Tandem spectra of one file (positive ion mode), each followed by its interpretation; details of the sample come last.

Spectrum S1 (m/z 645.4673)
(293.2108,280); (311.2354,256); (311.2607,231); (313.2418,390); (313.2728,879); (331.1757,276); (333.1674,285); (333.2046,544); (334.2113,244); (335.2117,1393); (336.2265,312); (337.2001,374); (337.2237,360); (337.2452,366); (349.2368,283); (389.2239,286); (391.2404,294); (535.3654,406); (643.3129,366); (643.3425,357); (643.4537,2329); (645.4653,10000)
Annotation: Ion formula probably C37H66NaO7+. Another ion of the same compound would help confirm this. Eluted at 502 s.

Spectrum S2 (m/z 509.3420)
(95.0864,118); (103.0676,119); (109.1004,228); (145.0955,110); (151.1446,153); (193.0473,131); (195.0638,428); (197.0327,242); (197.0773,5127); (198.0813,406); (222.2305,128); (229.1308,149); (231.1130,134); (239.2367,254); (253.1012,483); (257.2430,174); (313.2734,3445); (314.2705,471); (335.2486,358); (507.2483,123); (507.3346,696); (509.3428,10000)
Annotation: Ion formula probably C27H50NaO7+. Eluted at 451 s.
Peaks: m/z 509.3428 precursor | m/z 313.2734 C19H37O3+ | m/z 239.2367 C16H31O+ | m/z 197.0773 C8H14NaO4+ | m/z 109.1004 C8H13+

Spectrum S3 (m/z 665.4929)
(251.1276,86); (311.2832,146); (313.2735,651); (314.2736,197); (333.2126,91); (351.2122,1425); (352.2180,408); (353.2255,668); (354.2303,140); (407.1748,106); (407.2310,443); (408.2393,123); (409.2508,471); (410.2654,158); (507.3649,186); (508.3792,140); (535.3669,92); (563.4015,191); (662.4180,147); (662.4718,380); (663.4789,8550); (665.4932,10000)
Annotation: Ion formula probably C37H70NaO8+. A better scan would help confirm this. Eluted at 485 s.

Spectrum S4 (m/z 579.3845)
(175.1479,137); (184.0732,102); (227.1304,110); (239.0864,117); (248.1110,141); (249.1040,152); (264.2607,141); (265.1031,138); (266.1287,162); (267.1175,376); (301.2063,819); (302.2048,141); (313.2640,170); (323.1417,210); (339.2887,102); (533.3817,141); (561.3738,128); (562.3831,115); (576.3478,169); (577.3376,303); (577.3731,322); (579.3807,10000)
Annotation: Precursor loses H2O to 561.3738, CH2O2 to 533.3817. No formula scored well. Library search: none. Eluted at 451 s.

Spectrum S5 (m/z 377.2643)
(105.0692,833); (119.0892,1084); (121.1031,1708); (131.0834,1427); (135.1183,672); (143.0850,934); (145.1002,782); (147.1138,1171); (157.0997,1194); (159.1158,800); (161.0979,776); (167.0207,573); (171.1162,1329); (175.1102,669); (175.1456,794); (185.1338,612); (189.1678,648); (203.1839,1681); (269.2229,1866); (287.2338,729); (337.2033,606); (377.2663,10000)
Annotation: Likely the lipid MG 18:2 (C21H38O4, [M+Na]+). Another ion of the same compound would help confirm this. Eluted at 413 s.
Peaks: m/z 377.2663 precursor | m/z 185.1338 C14H17+ | m/z 171.1162 C13H15+ | m/z 143.0850 C11H11+ | m/z 135.1183 C10H15+ | m/z 105.0692 C8H9+

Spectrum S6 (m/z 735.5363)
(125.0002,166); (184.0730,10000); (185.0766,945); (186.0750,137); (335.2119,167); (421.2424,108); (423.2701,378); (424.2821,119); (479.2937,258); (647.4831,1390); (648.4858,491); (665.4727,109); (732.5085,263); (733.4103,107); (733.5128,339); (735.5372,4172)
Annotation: A weak lead: SM 37:6;O2, C42H75N2O6P, [M+H]+. A better scan would help confirm this. Eluted at 512 s.
Peaks: m/z 735.5372 precursor | m/z 184.0730 C5H15NO4P+

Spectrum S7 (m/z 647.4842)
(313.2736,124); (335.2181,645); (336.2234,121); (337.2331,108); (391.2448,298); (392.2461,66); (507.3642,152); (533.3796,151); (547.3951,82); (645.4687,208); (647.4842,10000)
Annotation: C37H68NaO7+; most likely C37H68O7 as [M+Na]+. No structure assigned. Likely class: Glycerolipids. Eluted at 523 s.
Peaks: m/z 647.4842 precursor | m/z 547.3951 C31H56NaO6+ | m/z 533.3796 C30H54NaO6+ | m/z 391.2448 C21H36NaO5+ | m/z 313.2736 C19H37O3+

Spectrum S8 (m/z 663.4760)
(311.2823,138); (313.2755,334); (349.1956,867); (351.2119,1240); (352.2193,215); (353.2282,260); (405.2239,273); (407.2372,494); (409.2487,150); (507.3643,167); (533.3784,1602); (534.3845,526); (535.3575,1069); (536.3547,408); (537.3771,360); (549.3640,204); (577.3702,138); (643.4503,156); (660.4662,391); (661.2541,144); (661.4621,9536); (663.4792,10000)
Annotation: C37H68NaO8+; most likely C37H68O8 as [M+Na]+. No structure assigned. Eluted at 503 s.

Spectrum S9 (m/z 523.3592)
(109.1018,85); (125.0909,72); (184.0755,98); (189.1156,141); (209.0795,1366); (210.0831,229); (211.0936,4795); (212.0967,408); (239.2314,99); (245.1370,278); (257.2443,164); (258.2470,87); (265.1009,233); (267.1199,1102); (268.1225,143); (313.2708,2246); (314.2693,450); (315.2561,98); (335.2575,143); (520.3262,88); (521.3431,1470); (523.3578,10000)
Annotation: Ion formula probably C28H52NaO7+. Eluted at 461 s.
Peaks: m/z 523.3578 precursor | m/z 313.2708 C19H37O3+

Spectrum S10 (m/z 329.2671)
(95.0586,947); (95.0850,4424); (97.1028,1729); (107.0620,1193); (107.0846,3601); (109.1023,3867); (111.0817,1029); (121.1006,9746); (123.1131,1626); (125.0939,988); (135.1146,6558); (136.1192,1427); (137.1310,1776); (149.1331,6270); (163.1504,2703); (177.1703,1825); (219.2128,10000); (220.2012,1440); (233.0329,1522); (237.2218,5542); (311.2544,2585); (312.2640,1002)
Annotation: The ion is C19H37O4+. Likely class: Glycerolipids. Eluted at 402 s.
Peaks: m/z 311.2544 C19H35O3+ (H2O lost) | m/z 237.2218 C16H29O+ (C3H8O3 lost) | m/z 149.1331 C11H17+ | m/z 137.1310 C10H17+ | m/z 125.0939 C8H13O+ | m/z 121.1006 C9H13+ | m/z 111.0817 C7H11O+ | m/z 109.1023 C8H13+ | m/z 107.0846 C8H11+ | m/z 95.0850 C7H11+

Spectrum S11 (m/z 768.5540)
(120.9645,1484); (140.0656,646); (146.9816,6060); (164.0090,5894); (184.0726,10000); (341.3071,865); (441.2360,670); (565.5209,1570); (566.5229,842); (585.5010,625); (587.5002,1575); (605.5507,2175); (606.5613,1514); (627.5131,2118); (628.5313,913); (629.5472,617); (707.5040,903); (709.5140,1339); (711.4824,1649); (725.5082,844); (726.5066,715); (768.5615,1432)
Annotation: The ion is C43H79NO8P+. Likely class: Glycerophospholipids. A better scan would help confirm this. Eluted at 519 s.
Peaks: m/z 726.5066 C40H73NO8P+ (C3H6 lost) | m/z 725.5082 C41H74O8P+ (C2H5N lost) | m/z 709.5140 C41H74O7P+ (C2H5NO lost) | m/z 707.5040 C41H72O7P+ (C2H7NO lost) | m/z 628.5313 C40H70NO4+ | m/z 605.5507 C39H73O4+ | m/z 566.5229 C39H68NO+ | m/z 565.5209 C36H69O4+ | m/z 441.2360 C23H38O6P+ | m/z 184.0726 C5H15NO4P+ | m/z 164.0090 C4H7NO4P+

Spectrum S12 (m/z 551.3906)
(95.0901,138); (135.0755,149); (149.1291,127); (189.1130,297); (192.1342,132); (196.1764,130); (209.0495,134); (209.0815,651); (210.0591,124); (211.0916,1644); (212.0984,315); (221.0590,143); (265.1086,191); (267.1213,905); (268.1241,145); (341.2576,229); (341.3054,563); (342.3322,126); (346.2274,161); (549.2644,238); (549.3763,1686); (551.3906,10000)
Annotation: Ion formula probably C30H56NaO7+. Likely class: Glycerolipids. A better scan would help confirm this. Eluted at 488 s.
Peaks: m/z 551.3906 precursor | m/z 341.3054 C21H41O3+ | m/z 211.0916 C9H16NaO4+ | m/z 209.0815 C11H13O4+ | m/z 189.1130 C9H17O4+

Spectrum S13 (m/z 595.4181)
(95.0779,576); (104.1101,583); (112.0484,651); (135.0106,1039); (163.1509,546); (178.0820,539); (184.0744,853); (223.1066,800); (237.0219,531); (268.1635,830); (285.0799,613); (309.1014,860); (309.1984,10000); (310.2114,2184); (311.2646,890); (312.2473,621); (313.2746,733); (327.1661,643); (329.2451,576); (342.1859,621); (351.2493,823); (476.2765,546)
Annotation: Ion formula probably C32H60NaO8+. A better scan would help confirm this. Some main peaks are unassigned, so the spectrum may be mixed. Eluted at 406 s.

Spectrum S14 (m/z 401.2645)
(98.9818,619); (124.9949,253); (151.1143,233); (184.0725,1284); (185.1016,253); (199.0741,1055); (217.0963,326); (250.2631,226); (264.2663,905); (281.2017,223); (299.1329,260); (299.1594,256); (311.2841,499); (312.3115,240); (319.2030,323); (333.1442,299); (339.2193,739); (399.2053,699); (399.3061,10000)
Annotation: Ion formula probably C23H38NaO4+. A better scan would help confirm this. Some main peaks are unassigned, so the spectrum may be mixed. Eluted at 413 s.

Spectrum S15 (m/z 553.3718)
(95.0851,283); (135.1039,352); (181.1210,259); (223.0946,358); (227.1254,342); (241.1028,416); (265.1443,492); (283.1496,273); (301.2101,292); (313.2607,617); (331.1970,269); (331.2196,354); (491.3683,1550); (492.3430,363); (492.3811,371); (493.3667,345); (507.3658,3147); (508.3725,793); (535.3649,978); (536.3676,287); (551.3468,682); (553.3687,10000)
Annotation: Precursor loses H2O to 535.3649, CH2O2 to 507.3658. Tentative formulas, best first: C32H49N4O4+ (94% of fragment height). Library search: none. Eluted at 450 s.

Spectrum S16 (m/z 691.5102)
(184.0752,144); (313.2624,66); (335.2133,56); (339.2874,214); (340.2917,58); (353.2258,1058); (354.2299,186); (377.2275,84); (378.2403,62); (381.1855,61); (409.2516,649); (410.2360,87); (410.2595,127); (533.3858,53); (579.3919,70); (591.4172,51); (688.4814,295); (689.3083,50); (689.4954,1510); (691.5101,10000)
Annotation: Ion formula probably C39H72NaO8+. A better scan would help confirm this. Eluted at 482 s.

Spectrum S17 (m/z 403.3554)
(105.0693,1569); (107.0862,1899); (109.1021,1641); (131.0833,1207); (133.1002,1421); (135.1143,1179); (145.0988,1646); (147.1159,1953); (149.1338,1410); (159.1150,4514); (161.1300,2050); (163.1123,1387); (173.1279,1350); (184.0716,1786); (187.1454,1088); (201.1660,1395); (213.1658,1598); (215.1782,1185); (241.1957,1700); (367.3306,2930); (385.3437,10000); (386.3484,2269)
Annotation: C27H47O2+; most likely C27H46O2 as [M+H]+. No structure assigned. Likely class: Steroids and steroid derivatives. Eluted at 438 s.
Possible structures for C27H46O2 [M+H]+ (probability): CC(C)CCCC(C)C1CCC2C3CC4OC45CC(O)CCC5(C)C3CCC12C, p=0.14 | 4beta-hydroxy-cholesterol (LMST01010014), CC(C)CCCC(C)C1CCC2C3CC=C4C(O)C(O)CCC4(C)C3CCC12C, p=0.11 | CC(C)CCCC(C)C1CCC2C3CC(O)C4(C)CC(O)CCC4=C3CCC12C, p=0.08 | 5Alpha-Cholestan-3Beta-Ol-6-One, CC(C)CCCC(C)C1CCC2C3CC(=O)C4CC(O)CCC4(C)C3CCC12C, p=0.06 | CC(C)CCCC(C)C1CCC2C3CC=C4CC(O)CCC4(C)C3C(O)CC12C, p=0.05 | other, p=0.56
Peaks: m/z 385.3437 C27H45O+ (H2O lost) | m/z 215.1782 C16H23+ | m/z 163.1123 C11H15O+ | m/z 159.1150 C12H15+ | m/z 149.1338 C11H17+ | m/z 147.1159 C11H15+ | m/z 133.1002 C10H13+ | m/z 109.1021 C8H13+ | m/z 107.0862 C8H11+ | m/z 105.0693 C8H9+

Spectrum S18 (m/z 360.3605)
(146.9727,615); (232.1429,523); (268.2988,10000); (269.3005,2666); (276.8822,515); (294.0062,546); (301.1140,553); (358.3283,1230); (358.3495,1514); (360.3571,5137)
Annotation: [M]+ of C25H46N; a weak lead is Cetalkonium, CCCCCCCCCCCCCCCC[N+](C)(C)Cc1ccccc1 or something close to it. Likely class: Benzene and substituted derivatives. Eluted at 394 s.
Possible structures for C25H46N [M]+ (probability): Cetalkonium, CCCCCCCCCCCCCCCC[N+](C)(C)Cc1ccccc1, p=0.62 | benzyl-diethyl-tetradecylazanium, CCCCCCCCCCCCCC[N+](CC)(CC)Cc1ccccc1, p=0.03 | other, p=0.35
Peaks: m/z 268.2988 C18H38N+ (C7H8 lost)

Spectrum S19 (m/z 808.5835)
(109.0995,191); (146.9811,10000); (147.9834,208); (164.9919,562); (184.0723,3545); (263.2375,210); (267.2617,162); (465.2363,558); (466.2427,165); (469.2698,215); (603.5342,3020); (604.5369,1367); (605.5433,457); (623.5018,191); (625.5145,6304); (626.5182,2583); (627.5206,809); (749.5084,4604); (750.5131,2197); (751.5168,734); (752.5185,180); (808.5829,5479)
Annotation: The ion is C44H84NNaO8P+. Likely class: Glycerophospholipids. Eluted at 449 s.
Peaks: m/z 808.5829 precursor | m/z 749.5084 C41H75NaO8P+ (C3H9N lost) | m/z 465.2363 C23H39NaO6P+ | m/z 164.9919 C2H7NaO5P+ | m/z 146.9811 C2H5NaO4P+

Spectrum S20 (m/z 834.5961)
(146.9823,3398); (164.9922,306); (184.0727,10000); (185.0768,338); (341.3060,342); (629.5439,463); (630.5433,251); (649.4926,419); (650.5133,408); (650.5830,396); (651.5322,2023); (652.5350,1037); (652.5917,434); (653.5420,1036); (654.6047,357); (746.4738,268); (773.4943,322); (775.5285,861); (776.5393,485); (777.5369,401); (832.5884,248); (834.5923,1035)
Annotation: Likely the lipid PC 40:6 (C48H84NO8P, [M+H]+). A better scan would help confirm this. Eluted at 499 s.
Peaks: m/z 834.5923 precursor | m/z 777.5369 C45H78O8P+ (C3H7N lost) | m/z 775.5285 C45H76O8P+ (C3H9N lost) | m/z 649.4926 C39H70O5P+ | m/z 184.0727 C5H15NO4P+ | m/z 146.9823 C4H4O4P+

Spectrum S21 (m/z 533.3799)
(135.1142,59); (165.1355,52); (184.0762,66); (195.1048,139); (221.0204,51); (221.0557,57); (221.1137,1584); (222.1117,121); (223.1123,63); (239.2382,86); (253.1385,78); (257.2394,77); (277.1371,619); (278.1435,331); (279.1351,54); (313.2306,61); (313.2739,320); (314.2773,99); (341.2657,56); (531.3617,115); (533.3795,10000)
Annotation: Ion formula probably C30H54NaO6+. Another ion of the same compound would help confirm this. Eluted at 491 s.
Peaks: m/z 533.3795 precursor | m/z 313.2739 C19H37O3+ | m/z 277.1371 C14H22NaO4+ | m/z 253.1385 C12H22NaO4+ | m/z 239.2382 C16H31O+ | m/z 221.1137 C11H18NaO3+

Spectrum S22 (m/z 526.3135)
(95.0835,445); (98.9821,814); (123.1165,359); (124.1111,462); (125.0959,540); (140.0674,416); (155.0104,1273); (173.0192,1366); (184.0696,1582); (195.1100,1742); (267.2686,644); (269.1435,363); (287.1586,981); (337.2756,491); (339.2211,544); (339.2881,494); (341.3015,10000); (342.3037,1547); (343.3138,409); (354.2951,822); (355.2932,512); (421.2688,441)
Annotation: A weak lead: LPS 18:0, C24H48NO9P, [M+H]+. Eluted at 392 s.
Peaks: m/z 421.2688 C21H42O6P+ | m/z 341.3015 C21H41O3+ | m/z 339.2881 C21H39O3+ | m/z 337.2756 C21H37O3+ | m/z 287.1586 C11H28O6P+ | m/z 267.2686 C18H35O+ | m/z 173.0192 C3H10O6P+ | m/z 155.0104 C3H8O5P+ | m/z 125.0959 C8H13O+ | m/z 124.1111 C8H14N+ | m/z 95.0835 C7H11+

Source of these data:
Source given for the study: animalia
Mass spectrometer: maXis
Preparation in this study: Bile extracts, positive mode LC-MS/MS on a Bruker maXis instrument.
Sample: material: bile; method: positive mode LC-MS/MS, maXis
Project: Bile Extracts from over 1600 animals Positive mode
